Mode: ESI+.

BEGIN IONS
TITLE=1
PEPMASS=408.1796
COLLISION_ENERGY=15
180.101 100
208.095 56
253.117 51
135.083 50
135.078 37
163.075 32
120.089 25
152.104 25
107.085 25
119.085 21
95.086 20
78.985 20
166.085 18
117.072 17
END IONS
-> Ranked ion formulas (unconfirmed): C16H30N3O7S+ (91% of fragment height). Small ions: 95.086 C7H11+. tR 726 s.

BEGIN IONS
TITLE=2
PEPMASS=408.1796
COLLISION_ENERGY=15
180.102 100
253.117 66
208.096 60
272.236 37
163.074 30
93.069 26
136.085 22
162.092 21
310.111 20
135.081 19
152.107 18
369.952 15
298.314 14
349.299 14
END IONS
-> Ranked ion formulas (unconfirmed): C19H31NNaO5S+ (81% of fragment height). tR 726 s.

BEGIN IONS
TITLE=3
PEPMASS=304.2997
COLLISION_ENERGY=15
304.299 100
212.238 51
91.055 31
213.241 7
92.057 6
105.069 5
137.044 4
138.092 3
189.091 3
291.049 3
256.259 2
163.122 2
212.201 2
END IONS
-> [M]+ of C21H38N; a weak lead is Benzododecinium, CCCCCCCCCCCC[N+](C)(C)Cc1ccccc1 or something close to it. Class: Benzene and substituted derivatives. This scan alone may not settle the call. Confidence 0.58. tR 727 s.
Peak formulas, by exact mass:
  304.299 precursor
  212.238 C14H30N+ loss of C7H8
  105.069 C8H9+
  91.055 C7H7+
Chance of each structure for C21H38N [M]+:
  Benzododecinium, CCCCCCCCCCCC[N+](C)(C)Cc1ccccc1 (0.58)
  other (0.42)

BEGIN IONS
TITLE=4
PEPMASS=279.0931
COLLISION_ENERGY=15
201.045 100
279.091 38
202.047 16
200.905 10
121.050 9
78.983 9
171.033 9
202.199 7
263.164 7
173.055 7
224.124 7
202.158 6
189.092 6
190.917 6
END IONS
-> Tentatively Triphenylphosphine oxide, O=P(c1ccccc1)(c1ccccc1)c1ccccc1 (C18H15OP, [M+H]+). Class: Benzene and substituted derivatives. Confidence 0.62. tR 731 s.
Peak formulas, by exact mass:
  279.091 precursor
  201.045 C12H10OP+ loss of C6H6
Chance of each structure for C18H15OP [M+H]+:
  Triphenylphosphine oxide, O=P(c1ccccc1)(c1ccccc1)c1ccccc1 (0.62)
  other (0.38)

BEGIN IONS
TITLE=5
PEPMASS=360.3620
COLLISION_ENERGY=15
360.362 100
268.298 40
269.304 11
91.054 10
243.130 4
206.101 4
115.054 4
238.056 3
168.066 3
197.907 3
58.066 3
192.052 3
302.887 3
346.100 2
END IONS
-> [M]+ of C25H46N; a weak lead is Cetalkonium, CCCCCCCCCCCCCCCC[N+](C)(C)Cc1ccccc1 or something close to it. Class: Benzene and substituted derivatives. Confidence 0.62. tR 732 s.
Peak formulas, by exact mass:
  360.362 precursor
  268.298 C18H38N+ loss of C7H8
  91.054 C7H7+
  58.066 C3H8N+
Chance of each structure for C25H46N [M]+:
  Cetalkonium, CCCCCCCCCCCCCCCC[N+](C)(C)Cc1ccccc1 (0.62)
  other (0.38)

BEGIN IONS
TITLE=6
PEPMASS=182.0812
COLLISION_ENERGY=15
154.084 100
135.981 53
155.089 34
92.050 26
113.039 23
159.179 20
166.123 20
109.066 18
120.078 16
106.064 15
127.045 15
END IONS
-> Ion formula probably C9H12NO3+. tR 732 s.

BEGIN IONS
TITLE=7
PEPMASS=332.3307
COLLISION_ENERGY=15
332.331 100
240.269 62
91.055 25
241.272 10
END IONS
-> Benzyl-dimethyl-tetradecylammonium, CCCCCCCCCCCCCC[N+](C)(C)Cc1ccccc1 or a close isomer (C23H42N, [M]+). Class: Benzene and substituted derivatives. This scan alone may not settle the call. Confidence 0.90. tR 733 s.
Peak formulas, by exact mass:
  332.331 precursor
  240.269 C16H34N+ loss of C7H8
  91.055 C7H7+
Chance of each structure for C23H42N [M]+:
  Benzyl-dimethyl-tetradecylammonium, CCCCCCCCCCCCCC[N+](C)(C)Cc1ccccc1 (0.90)
  other (0.10)

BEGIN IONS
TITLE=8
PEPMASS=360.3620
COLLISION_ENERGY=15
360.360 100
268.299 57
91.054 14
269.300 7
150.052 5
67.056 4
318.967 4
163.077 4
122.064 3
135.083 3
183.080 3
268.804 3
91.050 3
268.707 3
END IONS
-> [M]+ of C25H46N; a weak lead is Cetalkonium, CCCCCCCCCCCCCCCC[N+](C)(C)Cc1ccccc1 or something close to it. Class: Benzene and substituted derivatives. Confidence 0.62. tR 733 s.
Peak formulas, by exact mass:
  360.360 precursor
  268.299 C18H38N+ loss of C7H8
  91.054 C7H7+
Chance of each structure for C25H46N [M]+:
  Cetalkonium, CCCCCCCCCCCCCCCC[N+](C)(C)Cc1ccccc1 (0.62)
  benzyl-(2-ethyltetradecyl)-dimethylazanium, CCCCCCCCCCCCC(CC)C[N+](C)(C)Cc1ccccc1 (0.03)
  benzyl-dimethyl-(2-methylpentadecyl)azanium, CCCCCCCCCCCCCC(C)C[N+](C)(C)Cc1ccccc1 (0.03)
  other (0.32)

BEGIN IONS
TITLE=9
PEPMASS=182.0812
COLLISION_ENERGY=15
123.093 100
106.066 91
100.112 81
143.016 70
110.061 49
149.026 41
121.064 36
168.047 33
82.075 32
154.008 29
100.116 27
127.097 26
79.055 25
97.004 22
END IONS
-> Small ions: 79.055 C6H7+. tR 733 s.

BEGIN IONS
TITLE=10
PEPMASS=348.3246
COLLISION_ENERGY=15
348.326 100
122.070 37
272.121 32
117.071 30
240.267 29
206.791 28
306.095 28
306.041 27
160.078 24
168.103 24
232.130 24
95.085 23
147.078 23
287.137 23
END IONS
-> Ion formula probably C23H42NO+. The call may need more than this one scan. Some main peaks are unassigned, so the spectrum may be mixed. tR 735 s.

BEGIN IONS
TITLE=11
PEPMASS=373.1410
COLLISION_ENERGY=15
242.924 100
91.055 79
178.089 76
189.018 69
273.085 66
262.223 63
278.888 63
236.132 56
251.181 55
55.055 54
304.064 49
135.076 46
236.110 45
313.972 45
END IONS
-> Small ions: 55.055 C4H7+. tR 735 s.

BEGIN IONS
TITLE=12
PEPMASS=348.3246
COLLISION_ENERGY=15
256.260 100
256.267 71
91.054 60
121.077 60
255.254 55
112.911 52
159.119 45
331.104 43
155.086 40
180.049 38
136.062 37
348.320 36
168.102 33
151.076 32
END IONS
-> Not annotated. tR 735 s.

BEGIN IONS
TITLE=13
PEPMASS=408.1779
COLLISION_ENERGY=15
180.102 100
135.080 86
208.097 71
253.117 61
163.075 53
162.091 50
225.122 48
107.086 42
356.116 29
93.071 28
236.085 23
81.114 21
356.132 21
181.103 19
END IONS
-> Small ions: 107.086 C8H11+. tR 736 s.

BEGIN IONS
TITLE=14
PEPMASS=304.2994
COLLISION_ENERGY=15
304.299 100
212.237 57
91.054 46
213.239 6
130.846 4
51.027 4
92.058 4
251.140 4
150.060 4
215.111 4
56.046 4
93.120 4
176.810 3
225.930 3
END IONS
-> [M]+ of C21H38N; a weak lead is Benzododecinium, CCCCCCCCCCCC[N+](C)(C)Cc1ccccc1 or something close to it. Class: Benzene and substituted derivatives. This scan alone may not settle the call. Confidence 0.58. tR 737 s.
Peak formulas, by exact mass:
  304.299 precursor
  212.237 C14H30N+ loss of C7H8
  91.054 C7H7+
Chance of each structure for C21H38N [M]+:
  Benzododecinium, CCCCCCCCCCCC[N+](C)(C)Cc1ccccc1 (0.58)
  other (0.42)

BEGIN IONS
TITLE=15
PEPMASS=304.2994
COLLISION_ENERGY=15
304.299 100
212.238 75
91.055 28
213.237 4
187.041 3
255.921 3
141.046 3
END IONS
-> [M]+ of C21H38N; a weak lead is Benzododecinium, CCCCCCCCCCCC[N+](C)(C)Cc1ccccc1 or something close to it. Class: Benzene and substituted derivatives. This scan alone may not settle the call. Confidence 0.58. tR 737 s.
Peak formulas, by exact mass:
  304.299 precursor
  212.238 C14H30N+ loss of C7H8
  91.055 C7H7+
Chance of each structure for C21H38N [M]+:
  Benzododecinium, CCCCCCCCCCCC[N+](C)(C)Cc1ccccc1 (0.58)
  other (0.42)

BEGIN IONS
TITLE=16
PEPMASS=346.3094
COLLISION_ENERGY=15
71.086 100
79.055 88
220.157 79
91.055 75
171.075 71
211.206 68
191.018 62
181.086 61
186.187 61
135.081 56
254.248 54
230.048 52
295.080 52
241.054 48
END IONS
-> Small ions: 79.055 C6H7+, 71.086 C5H11+. The spectrum may be mixed. tR 738 s.

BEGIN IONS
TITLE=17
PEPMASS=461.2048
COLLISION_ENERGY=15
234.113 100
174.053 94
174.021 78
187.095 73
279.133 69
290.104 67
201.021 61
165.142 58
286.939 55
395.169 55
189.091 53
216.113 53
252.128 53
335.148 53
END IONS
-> Ranked ion formulas (unconfirmed): C19H33N4O7S+ (90% of fragment height). tR 740 s.

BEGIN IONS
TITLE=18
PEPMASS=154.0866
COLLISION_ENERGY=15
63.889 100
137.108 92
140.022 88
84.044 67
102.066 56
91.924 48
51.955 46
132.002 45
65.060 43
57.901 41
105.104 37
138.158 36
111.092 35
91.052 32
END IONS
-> Unknown. tR 741 s.

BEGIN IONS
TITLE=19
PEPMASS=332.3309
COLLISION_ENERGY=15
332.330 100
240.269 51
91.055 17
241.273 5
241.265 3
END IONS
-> Benzyl-dimethyl-tetradecylammonium, CCCCCCCCCCCCCC[N+](C)(C)Cc1ccccc1 or a close isomer (C23H42N, [M]+). Class: Benzene and substituted derivatives. This scan alone may not settle the call. Confidence 0.90. tR 742 s.
Peak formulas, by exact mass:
  332.330 precursor
  240.269 C16H34N+ loss of C7H8
  91.055 C7H7+
Chance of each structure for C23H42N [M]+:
  Benzyl-dimethyl-tetradecylammonium, CCCCCCCCCCCCCC[N+](C)(C)Cc1ccccc1 (0.90)
  other (0.10)

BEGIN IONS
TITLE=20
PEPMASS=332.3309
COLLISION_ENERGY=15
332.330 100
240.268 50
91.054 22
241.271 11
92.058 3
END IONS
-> Benzyl-dimethyl-tetradecylammonium, CCCCCCCCCCCCCC[N+](C)(C)Cc1ccccc1 or a close isomer (C23H42N, [M]+). Class: Benzene and substituted derivatives. This scan alone may not settle the call. Confidence 0.90. tR 743 s.
Peak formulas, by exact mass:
  332.330 precursor
  240.268 C16H34N+ loss of C7H8
  91.054 C7H7+
Chance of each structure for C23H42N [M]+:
  Benzyl-dimethyl-tetradecylammonium, CCCCCCCCCCCCCC[N+](C)(C)Cc1ccccc1 (0.90)
  other (0.10)

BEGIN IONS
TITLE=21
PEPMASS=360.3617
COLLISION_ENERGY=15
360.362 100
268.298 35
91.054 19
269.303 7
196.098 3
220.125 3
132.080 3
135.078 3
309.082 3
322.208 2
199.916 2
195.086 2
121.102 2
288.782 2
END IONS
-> [M]+ of C25H46N; a weak lead is Cetalkonium, CCCCCCCCCCCCCCCC[N+](C)(C)Cc1ccccc1 or something close to it. Class: Benzene and substituted derivatives. Confidence 0.62. tR 743 s.
Peak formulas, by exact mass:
  360.362 precursor
  268.298 C18H38N+ loss of C7H8
  121.102 C9H13+
  91.054 C7H7+
Chance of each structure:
  Cetalkonium, CCCCCCCCCCCCCCCC[N+](C)(C)Cc1ccccc1 as [M]+ (0.62)
  N-benzyloctadecan-1-amine, CCCCCCCCCCCCCCCCCCNCc1ccccc1 as [M+H]+ (0.04)
  other (0.34)

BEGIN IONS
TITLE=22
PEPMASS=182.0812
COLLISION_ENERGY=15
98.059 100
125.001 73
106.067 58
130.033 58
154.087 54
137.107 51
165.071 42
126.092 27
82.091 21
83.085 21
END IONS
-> Ion formula probably C9H12NO3+. Some main peaks are unassigned, so the spectrum may be mixed. tR 743 s.

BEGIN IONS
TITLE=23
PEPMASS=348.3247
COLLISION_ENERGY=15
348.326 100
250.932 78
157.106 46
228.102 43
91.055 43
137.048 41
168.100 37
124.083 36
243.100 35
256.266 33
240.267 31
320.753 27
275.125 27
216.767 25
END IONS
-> Ion formula probably C23H42NO+. The call may need more than this one scan. Some main peaks are unassigned, so the spectrum may be mixed. tR 745 s.

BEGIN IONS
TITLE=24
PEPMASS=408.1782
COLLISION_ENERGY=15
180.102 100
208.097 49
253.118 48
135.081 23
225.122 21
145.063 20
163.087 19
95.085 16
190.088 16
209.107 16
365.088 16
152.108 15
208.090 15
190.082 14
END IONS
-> Ranked ion formulas (unconfirmed): C16H30N3O7S+ (96% of fragment height). tR 747 s.

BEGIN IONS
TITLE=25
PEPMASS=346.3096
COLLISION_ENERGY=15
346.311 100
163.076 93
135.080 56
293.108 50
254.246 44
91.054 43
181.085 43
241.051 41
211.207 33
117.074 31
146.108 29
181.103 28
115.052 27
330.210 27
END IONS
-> Ion formula probably C23H40NO+. The call may need more than this one scan. Some main peaks are unassigned, so the spectrum may be mixed. tR 747 s.

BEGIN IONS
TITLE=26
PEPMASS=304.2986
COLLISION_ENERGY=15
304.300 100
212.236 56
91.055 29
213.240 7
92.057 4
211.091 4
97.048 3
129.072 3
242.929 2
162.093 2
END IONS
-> Composition C21H38N+; not identified further. Class: Benzene and substituted derivatives. This scan alone may not settle the call. Confidence 0.97. tR 748 s.
Peak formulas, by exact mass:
  304.300 precursor
  212.236 C14H30N+ loss of C7H8
  91.055 C7H7+

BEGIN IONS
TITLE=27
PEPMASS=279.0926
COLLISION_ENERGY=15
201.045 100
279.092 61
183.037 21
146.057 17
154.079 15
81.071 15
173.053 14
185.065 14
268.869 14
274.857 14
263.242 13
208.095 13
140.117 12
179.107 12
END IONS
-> Tentatively Triphenylphosphine oxide, O=P(c1ccccc1)(c1ccccc1)c1ccccc1 (C18H15OP, [M+H]+). tR 751 s.

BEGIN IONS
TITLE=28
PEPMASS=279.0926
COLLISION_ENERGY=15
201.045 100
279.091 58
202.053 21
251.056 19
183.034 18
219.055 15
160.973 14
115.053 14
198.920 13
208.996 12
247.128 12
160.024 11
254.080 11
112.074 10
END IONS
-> Tentatively Triphenylphosphine oxide, O=P(c1ccccc1)(c1ccccc1)c1ccccc1 (C18H15OP, [M+H]+). tR 751 s.

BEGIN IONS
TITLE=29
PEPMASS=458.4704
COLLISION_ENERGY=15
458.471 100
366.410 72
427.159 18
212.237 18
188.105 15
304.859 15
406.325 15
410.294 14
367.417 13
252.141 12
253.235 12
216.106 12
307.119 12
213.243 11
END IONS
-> Ion formula probably C32H60N+. tR 752 s.

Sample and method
Instrument: Waters SYNAPT G2-S
